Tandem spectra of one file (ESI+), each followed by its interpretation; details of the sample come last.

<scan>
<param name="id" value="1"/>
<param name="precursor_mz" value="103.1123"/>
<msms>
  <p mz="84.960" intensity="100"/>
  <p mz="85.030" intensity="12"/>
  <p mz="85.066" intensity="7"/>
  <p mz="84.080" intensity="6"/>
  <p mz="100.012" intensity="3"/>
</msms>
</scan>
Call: Ion C6H15O+, likely [M+H]+ of C6H14O; structure open. Much of the strong signal is not assigned to this ion. RT 72 s.

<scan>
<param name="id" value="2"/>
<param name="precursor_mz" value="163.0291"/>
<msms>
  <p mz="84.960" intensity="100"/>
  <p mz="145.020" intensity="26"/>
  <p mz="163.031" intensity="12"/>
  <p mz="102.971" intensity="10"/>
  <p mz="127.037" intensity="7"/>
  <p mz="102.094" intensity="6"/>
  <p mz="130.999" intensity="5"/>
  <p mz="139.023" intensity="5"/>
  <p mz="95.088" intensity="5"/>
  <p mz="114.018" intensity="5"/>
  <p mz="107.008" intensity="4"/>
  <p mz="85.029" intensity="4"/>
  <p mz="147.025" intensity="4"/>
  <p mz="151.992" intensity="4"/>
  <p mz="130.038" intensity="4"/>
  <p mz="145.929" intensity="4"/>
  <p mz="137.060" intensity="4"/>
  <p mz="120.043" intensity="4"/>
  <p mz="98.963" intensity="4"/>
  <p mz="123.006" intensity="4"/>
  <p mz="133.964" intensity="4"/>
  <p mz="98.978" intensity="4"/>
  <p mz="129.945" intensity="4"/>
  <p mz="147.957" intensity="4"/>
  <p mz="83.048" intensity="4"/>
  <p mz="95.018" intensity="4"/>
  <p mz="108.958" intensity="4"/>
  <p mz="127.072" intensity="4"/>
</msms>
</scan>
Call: Reads as inorganic or metal-containing ion. This scan alone may not settle the call. Estimated probability 0.78. RT 43 s.

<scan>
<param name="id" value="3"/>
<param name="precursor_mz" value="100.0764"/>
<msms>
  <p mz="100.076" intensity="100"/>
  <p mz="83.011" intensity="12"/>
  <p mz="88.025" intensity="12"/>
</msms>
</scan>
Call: Best ion formula, uncertain: C5H10NO+. This scan alone may not settle the call. RT 75 s.

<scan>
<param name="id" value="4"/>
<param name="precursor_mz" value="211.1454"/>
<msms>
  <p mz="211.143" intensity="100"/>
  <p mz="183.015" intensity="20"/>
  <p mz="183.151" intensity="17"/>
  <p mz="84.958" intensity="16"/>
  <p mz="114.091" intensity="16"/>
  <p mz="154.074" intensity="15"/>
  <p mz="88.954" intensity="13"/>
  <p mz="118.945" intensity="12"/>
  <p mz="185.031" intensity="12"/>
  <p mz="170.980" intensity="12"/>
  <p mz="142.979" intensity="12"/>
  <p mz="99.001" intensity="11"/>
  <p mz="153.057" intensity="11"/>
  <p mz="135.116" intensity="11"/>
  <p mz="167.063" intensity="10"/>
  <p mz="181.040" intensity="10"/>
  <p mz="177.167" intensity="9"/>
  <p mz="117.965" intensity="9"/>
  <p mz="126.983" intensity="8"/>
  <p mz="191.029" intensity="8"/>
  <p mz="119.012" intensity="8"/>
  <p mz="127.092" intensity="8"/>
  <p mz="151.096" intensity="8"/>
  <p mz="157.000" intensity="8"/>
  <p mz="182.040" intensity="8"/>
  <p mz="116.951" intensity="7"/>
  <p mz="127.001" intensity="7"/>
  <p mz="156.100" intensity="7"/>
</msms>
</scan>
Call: Best ion formula, uncertain: C11H19N2O2+. This scan alone may not settle the call. RT 56 s.

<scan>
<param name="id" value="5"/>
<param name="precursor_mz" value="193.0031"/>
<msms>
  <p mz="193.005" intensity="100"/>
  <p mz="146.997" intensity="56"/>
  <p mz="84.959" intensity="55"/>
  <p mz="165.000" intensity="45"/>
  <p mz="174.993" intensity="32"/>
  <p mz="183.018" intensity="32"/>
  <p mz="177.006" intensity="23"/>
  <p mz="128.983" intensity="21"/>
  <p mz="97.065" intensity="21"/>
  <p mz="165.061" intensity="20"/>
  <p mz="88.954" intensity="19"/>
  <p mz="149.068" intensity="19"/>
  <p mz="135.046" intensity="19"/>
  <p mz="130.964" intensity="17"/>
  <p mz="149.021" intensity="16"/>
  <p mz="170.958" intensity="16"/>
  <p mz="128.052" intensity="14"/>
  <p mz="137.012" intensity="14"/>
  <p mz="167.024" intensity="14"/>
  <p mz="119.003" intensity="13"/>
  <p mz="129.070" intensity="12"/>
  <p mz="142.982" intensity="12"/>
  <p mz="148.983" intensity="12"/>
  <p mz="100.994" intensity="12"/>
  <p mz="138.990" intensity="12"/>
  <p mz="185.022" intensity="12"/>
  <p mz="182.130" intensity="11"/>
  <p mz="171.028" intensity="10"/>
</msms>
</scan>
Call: Mass differences fit H2O to 174.993, CH2O2 to 146.997, C2H2O3 to 119.003. RT 119 s.

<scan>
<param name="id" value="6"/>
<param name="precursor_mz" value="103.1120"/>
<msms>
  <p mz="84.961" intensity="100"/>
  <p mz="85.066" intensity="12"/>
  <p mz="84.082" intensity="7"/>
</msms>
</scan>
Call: Ion C6H15O+, likely [M+H]+ of C6H14O; structure open. RT 105 s.

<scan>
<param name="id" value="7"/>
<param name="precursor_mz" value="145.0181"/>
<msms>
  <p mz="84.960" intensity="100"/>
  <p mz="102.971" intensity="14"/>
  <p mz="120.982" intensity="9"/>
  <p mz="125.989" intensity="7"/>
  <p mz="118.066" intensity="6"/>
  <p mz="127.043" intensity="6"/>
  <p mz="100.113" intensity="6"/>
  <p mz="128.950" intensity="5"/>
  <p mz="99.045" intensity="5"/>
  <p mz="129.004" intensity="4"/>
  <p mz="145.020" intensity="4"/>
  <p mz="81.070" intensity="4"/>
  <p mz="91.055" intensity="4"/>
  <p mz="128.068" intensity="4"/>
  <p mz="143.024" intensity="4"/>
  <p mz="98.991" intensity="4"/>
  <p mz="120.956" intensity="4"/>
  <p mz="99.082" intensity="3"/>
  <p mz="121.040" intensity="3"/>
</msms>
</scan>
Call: Reads as inorganic or metal-containing ion. Estimated probability 0.80. RT 56 s.

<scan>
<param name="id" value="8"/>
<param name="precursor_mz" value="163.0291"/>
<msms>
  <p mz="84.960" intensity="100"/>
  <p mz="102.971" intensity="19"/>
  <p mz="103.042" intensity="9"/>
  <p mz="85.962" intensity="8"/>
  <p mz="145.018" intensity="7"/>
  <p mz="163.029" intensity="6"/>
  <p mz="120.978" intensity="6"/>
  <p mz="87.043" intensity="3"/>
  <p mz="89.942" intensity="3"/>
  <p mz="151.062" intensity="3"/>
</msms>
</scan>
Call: Reads as inorganic or metal-containing ion. Estimated probability 0.80. RT 78 s.

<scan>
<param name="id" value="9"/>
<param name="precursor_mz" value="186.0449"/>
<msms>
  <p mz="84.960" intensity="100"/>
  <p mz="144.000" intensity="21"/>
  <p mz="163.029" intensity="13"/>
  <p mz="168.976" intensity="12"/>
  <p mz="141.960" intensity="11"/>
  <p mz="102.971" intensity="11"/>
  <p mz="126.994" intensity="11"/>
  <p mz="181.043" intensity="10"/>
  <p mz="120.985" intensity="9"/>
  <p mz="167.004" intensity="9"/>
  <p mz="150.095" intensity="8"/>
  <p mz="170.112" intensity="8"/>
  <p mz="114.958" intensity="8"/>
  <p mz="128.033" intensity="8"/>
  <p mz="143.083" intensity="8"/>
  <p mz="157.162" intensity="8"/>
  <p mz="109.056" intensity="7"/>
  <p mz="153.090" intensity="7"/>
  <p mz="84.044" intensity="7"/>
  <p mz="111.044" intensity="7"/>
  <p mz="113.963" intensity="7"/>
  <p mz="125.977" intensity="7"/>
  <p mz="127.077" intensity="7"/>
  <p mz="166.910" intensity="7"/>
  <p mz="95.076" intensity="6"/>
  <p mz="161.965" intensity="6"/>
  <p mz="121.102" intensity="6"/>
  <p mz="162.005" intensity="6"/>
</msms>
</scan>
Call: By mass alone: 84.044 C4H6NO+. RT 96 s.

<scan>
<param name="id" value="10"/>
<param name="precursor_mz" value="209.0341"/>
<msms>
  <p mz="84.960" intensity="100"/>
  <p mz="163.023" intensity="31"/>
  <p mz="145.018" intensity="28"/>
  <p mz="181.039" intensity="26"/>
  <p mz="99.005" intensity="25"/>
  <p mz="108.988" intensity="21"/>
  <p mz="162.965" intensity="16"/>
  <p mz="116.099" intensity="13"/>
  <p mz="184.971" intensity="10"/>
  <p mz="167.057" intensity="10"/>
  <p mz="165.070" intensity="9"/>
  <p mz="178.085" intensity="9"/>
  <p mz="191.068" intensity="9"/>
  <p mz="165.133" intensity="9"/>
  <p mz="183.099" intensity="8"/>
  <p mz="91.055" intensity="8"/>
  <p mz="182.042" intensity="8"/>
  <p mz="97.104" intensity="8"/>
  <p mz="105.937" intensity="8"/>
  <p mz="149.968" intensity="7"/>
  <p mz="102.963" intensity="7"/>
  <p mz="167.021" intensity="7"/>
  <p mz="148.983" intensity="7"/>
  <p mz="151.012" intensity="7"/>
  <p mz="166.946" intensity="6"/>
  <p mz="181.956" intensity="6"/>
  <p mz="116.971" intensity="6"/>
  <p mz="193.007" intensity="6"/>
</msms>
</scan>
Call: Mass differences fit CO to 181.039, CH2O2 + H2O to 145.018. RT 48 s.

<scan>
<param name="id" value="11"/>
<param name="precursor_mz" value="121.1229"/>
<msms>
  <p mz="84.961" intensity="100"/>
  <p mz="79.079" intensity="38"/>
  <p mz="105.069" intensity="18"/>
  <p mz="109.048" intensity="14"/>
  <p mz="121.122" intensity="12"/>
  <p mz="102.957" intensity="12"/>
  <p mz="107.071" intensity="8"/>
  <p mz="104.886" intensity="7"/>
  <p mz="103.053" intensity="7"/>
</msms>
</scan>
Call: Ion formula C6H17O2+; adduct and structure open. This ion alone may not settle the call. Much of the strong signal is not assigned to this ion. RT 67 s.

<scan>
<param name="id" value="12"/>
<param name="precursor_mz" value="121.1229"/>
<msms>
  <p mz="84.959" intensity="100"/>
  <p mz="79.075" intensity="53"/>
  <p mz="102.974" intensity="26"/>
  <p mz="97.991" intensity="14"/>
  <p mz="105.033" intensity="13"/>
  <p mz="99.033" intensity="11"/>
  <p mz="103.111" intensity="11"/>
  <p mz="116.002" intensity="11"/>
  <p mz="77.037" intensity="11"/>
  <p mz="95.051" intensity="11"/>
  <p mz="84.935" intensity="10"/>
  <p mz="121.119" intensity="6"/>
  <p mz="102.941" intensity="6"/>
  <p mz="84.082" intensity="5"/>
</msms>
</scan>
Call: Ion formula C6H17O2+; adduct and structure open. This ion alone may not settle the call. Much of the strong signal is not assigned to this ion. RT 100 s.

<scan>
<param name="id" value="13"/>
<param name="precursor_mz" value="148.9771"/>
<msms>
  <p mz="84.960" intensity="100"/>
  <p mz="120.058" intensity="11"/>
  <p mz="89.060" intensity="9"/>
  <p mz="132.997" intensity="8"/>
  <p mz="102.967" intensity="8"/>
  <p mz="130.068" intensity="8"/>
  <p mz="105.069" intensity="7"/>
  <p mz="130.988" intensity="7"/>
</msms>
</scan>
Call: Probably not a sample metabolite as such: iron adduct ion, FeC2H7NO3+. Estimated probability 0.96. RT 83 s.

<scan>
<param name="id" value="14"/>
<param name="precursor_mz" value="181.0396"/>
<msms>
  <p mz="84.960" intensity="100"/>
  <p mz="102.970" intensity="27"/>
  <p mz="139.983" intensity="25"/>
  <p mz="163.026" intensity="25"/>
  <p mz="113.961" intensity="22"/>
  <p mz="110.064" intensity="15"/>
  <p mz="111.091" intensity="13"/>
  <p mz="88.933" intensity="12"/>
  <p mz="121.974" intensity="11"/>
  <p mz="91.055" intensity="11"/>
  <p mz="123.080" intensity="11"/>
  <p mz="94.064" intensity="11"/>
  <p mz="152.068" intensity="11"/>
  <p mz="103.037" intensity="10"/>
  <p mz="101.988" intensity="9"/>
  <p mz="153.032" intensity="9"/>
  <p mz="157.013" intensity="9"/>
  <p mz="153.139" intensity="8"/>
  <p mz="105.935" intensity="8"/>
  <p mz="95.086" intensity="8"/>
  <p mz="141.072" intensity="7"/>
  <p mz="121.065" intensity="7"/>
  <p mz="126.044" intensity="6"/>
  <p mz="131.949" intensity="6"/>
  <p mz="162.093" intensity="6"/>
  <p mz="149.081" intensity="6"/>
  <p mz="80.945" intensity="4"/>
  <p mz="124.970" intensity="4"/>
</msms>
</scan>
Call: No annotation. RT 49 s.

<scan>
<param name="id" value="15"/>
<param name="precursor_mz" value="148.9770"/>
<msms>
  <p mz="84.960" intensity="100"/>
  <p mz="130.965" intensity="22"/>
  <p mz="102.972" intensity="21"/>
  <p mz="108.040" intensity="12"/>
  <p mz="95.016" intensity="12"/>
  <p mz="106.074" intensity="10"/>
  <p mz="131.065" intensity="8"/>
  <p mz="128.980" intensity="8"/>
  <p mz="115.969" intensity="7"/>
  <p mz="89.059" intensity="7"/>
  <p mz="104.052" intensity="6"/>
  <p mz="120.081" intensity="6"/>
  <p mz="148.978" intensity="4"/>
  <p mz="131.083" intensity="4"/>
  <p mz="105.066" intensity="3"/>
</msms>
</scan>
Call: Probably not a sample metabolite as such: iron adduct ion, FeC2H7NO3+. Estimated probability 0.96. RT 107 s.

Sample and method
Mass spectrometer: maXis
Sample metadata: run type: blank
Dataset: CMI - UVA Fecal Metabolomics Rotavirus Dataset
